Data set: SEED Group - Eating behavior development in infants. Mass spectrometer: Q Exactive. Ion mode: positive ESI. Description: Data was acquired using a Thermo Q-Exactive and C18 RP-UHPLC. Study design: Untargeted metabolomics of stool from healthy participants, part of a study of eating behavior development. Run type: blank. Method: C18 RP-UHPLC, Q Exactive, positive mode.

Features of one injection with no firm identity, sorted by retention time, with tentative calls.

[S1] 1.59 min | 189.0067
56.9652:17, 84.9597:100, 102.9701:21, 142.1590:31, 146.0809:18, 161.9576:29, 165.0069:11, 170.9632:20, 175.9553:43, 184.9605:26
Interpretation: Precursor loses C5H8O4 to 56.9652. No confident formula. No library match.

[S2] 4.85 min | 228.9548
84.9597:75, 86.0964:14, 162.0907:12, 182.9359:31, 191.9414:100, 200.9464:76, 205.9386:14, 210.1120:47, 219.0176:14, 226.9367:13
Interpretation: Likely inorganic or metal-containing ion. Confidence 0.80.

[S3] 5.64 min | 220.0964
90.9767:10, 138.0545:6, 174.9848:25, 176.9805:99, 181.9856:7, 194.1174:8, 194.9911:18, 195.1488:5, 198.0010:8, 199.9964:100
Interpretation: Ion formula probably C12H14NO3+. This ion alone may not settle the call. Much of the strong signal is not assigned to this ion.

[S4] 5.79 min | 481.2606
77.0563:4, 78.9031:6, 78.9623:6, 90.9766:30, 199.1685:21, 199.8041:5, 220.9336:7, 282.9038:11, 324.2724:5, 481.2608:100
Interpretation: Ion formula C20H42NaO11+; adduct and structure open. This ion alone may not settle the call.

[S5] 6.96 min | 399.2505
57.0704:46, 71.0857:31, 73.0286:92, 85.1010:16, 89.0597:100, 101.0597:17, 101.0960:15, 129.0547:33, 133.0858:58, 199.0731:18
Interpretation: [M+H]+ of C18H39O7P, probably Tri(butoxyethyl)phosphate, CCCCOCCOP(=O)(OCCOCCCC)OCCOCCCC. Confidence 0.70.
Ranked candidates for C18H39O7P [M+H]+: Tri(butoxyethyl)phosphate, CCCCOCCOP(=O)(OCCOCCCC)OCCOCCCC: 70%; not listed: 30%
Fragment ions: 57.0704 = C4H9+ (piece *CCCC); 71.0857 = C5H11+; 73.0286 = C3H5O2+; 85.1010 = C6H13+; 89.0597 = C4H9O2+; 101.0597 = C5H9O2+; 101.0960 = C6H13O+ (piece *CCOCCCC); 129.0547 = C6H9O3+; 133.0858 = C6H13O3+; 199.0731 = C6H16O5P+

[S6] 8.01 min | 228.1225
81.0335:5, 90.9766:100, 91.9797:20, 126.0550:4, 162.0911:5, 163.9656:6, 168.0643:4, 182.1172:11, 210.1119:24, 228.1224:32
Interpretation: Ion formula probably C11H18NO4+.

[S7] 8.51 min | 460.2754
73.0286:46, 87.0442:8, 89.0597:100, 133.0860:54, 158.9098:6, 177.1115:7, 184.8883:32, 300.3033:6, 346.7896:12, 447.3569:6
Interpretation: Small ions: 133.0860 C6H13O3+, 89.0597 C4H9O2+, 87.0442 C4H7O2+, 73.0286 C3H5O2+. Tentative formulas, best first: C19H42NO11+ 0.36. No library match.

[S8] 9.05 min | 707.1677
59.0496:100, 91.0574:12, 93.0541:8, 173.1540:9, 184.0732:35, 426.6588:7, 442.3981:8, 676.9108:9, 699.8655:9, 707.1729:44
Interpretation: Small ions: 173.1540 C10H21O2+, 93.0541 C3H9O3+, 59.0496 C3H7O+. No confident formula. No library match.

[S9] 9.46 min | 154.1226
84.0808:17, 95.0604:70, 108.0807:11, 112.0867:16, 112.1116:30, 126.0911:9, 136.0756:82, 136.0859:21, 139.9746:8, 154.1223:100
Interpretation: Ion formula probably C9H16NO+.
